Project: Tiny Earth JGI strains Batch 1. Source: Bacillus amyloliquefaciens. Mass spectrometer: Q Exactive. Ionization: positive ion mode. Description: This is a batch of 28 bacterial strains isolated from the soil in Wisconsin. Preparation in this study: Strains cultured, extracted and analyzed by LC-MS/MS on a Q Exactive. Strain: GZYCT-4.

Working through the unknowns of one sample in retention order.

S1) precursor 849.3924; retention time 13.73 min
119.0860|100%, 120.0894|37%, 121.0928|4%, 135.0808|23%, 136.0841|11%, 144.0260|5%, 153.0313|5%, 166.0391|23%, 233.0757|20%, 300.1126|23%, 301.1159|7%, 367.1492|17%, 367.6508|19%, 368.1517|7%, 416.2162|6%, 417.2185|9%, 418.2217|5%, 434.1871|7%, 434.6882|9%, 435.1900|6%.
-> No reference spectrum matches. No formula scored well. Low-mass fragments fit 135.0808 C9H11O+, 119.0860 C9H11+.

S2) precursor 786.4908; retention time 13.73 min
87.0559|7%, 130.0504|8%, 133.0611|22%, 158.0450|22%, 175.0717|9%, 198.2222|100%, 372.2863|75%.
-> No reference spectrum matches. No formula scored well. Low-mass fragments fit 130.0504 C5H8NO3+, 87.0559 C3H7N2O+.

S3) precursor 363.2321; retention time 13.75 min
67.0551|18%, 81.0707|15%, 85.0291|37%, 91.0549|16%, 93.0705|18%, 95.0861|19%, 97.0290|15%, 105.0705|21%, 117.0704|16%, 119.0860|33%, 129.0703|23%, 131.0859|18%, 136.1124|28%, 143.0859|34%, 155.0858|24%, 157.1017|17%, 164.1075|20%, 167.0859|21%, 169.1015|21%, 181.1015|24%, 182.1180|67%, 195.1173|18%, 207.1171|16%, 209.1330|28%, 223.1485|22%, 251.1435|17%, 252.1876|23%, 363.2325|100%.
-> Best ion formula, uncertain: C25H31O2+. This ion alone may not settle the call.
Assigned peaks: 363.2325 precursor; 252.1876 C19H24+•; 251.1435 C18H19O+; 223.1485 C17H19+; 209.1330 C16H17+; 207.1171 C16H15+; 195.1173 C15H15+; 181.1015 C14H13+; 169.1015 C13H13+; 167.0859 C13H11+; 157.1017 C12H13+; 155.0858 C12H11+; 143.0859 C11H11+; 131.0859 C10H11+; 129.0703 C10H9+; 119.0860 C9H11+; 117.0704 C9H9+; 105.0705 C8H9+; 97.0290 C5H5O2+; 95.0861 C7H11+; 93.0705 C7H9+; 91.0549 C7H7+; 85.0291 C4H5O2+; 81.0707 C6H9+; 67.0551 C5H7+
